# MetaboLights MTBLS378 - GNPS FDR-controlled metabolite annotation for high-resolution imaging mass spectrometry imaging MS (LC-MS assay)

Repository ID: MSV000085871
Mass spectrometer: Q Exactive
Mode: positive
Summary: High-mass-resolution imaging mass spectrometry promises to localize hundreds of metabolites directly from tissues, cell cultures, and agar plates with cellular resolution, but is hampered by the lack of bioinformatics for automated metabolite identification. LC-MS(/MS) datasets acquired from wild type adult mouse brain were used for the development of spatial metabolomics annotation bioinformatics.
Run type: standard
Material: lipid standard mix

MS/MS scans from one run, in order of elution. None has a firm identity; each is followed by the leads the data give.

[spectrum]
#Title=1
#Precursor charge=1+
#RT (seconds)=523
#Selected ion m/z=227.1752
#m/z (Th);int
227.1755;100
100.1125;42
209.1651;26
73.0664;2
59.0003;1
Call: Ion formula probably C12H23N2O2+. A better scan would help confirm this. (p = 0.76).
Assigned peaks: 100.1125 C6H14N+; 209.1651 C12H21N2O+ loss of H2O; 227.1755 C12H23N2O2+ precursor

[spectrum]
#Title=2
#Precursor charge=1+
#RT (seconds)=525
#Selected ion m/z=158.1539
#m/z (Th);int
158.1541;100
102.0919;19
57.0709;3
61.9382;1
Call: C9H20NO+; most likely C9H19NO as [M+H]+. No structure assigned. A better scan would help confirm this. (p = 0.72).
Possible structures for C9H19NO [M+H]+ (probability): N,N-dibutylformamide, CCCCN(C=O)CCCC, p=29%; N-tert-butyl-2,2-dimethylpropanamide, CC(C)(C)NC(=O)C(C)(C)C, p=5%; other, p=66%
Assigned peaks: 57.0709 C4H9+; 102.0919 C5H12NO+ loss of C4H8; 158.1541 C9H20NO+ precursor

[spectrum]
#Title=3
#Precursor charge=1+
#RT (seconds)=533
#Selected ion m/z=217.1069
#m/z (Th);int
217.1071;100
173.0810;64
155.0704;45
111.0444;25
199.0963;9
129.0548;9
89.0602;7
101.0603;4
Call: [M+H]+ of C10H16O5; best candidate, uncertain: Lactone G (AA-DEG), O=C1CCCCC(=O)OCCOCCO1. (p = 0.62).
Possible structures for C10H16O5 [M+H]+ (probability): Lactone G (AA-DEG), O=C1CCCCC(=O)OCCOCCO1, p=62%; other, p=38%
Assigned peaks: 89.0602 C4H9O2+; 101.0603 C5H9O2+; 111.0444 C6H7O2+; 129.0548 C6H9O3+ loss of C4H8O2; 155.0704 C8H11O3+ loss of C2H6O2; 173.0810 C8H13O4+ loss of C2H4O; 199.0963 C10H15O4+ loss of H2O; 217.1071 C10H17O5+ precursor

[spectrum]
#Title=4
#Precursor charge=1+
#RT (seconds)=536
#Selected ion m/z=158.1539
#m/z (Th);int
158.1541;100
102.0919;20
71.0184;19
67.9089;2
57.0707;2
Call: C9H20NO+; most likely C9H19NO as [M+H]+. No structure assigned. A better scan would help confirm this. (p = 0.71).
Possible structures for C9H19NO [M+H]+ (probability): N,N-dibutylformamide, CCCCN(C=O)CCCC, p=29%; N-tert-butyl-2,2-dimethylpropanamide, CC(C)(C)NC(=O)C(C)(C)C, p=4%; other, p=67%
Assigned peaks: 57.0707 C4H9+; 102.0919 C5H12NO+ loss of C4H8; 158.1541 C9H20NO+ precursor

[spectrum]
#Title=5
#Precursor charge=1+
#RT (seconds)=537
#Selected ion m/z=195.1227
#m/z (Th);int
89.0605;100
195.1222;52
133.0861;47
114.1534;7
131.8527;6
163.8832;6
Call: By mass alone: 133.0861 C6H13O3+, 89.0605 C4H9O2+. Tentative formulas, best first: C8H19O5+ 0.27. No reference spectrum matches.

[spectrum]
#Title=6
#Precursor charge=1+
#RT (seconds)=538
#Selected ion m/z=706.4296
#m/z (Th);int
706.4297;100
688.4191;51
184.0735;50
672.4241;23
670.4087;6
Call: Ion formula probably C35H65NO11P+.
Assigned peaks: 670.4087 C35H61NO9P+ loss of 2 H2O; 688.4191 C35H63NO10P+ loss of H2O; 706.4297 C35H65NO11P+ precursor

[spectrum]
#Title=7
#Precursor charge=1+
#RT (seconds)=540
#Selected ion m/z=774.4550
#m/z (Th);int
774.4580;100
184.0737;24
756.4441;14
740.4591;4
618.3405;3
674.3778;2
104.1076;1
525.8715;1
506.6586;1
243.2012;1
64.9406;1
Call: Mass differences fit H2O to 756.4441. By mass alone: 104.1076 C5H14NO+. Formula: undetermined. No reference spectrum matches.

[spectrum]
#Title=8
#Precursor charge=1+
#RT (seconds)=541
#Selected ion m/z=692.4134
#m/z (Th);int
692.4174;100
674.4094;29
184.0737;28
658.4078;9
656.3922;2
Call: Ion formula probably C34H63NO11P+. A better scan would help confirm this.

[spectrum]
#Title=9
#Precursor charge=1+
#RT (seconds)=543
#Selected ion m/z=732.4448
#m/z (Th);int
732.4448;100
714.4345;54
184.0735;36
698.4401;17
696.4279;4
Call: Tentative formulas, best first: C35H68NNaO11P+ 0.23. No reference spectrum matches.

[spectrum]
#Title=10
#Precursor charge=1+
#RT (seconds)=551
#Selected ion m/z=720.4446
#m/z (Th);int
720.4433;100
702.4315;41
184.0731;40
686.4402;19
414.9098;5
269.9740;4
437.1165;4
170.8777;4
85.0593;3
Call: Ion formula probably C36H67NO11P+. A better scan would help confirm this.

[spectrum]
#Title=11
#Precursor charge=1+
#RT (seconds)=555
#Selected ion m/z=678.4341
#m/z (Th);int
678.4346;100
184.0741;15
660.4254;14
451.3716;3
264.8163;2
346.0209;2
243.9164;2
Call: Tentative formulas, best first: C34H65NO10P+ 0.58. If right, neutral C34H64NO10P, [M+H]+. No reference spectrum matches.

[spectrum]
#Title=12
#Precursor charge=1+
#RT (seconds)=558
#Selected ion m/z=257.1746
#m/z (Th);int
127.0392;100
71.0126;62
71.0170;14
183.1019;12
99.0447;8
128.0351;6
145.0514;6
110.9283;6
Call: Ion formula probably C14H25O4+. (p = 0.67).
Assigned peaks: 71.0126 C3H3O2+; 99.0447 C5H7O2+; 127.0392 C6H7O3+; 183.1019 C10H15O3+ loss of C4H10O

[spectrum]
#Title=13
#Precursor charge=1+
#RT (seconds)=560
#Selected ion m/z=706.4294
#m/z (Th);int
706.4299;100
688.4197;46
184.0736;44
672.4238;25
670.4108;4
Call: Ion formula probably C35H65NO11P+.
Assigned peaks: 670.4108 C35H61NO9P+ loss of 2 H2O; 688.4197 C35H63NO10P+ loss of H2O; 706.4299 C35H65NO11P+ precursor

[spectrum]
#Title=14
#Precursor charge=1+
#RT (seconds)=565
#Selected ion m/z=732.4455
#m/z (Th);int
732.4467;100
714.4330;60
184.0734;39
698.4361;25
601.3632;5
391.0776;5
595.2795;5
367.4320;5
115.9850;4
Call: Mass differences fit H2O to 714.4330. Tentative formulas, best first: C39H62N3O10+ 0.32. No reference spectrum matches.

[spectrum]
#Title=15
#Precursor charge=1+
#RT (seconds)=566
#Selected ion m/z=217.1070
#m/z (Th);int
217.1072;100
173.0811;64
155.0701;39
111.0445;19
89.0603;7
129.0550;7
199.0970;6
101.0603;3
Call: [M+H]+ of C10H16O5; a weak lead is Lactone G (AA-DEG), O=C1CCCCC(=O)OCCOCCO1 or something close to it. (p = 0.65).
Possible structures (probability): Lactone G (AA-DEG), O=C1CCCCC(=O)OCCOCCO1 as [M+H]+, p=32%; bis(2-hydroxyethyl) hexanedioate, O=C(CCCCC(=O)OCCO)OCCO as [M+H-H2O]+, p=7%; 6-[2-(2-hydroxyethoxy)ethoxy]-6-oxohexanoic acid, O=C(O)CCCCC(=O)OCCOCCO as [M+H-H2O]+, p=6%; other, p=55%
Assigned peaks: 89.0603 C4H9O2+; 101.0603 C5H9O2+; 111.0445 C6H7O2+; 129.0550 C6H9O3+ loss of C4H8O2; 155.0701 C8H11O3+ loss of C2H6O2; 173.0811 C8H13O4+ loss of C2H4O; 199.0970 C10H15O4+ loss of H2O; 217.1072 C10H17O5+ precursor
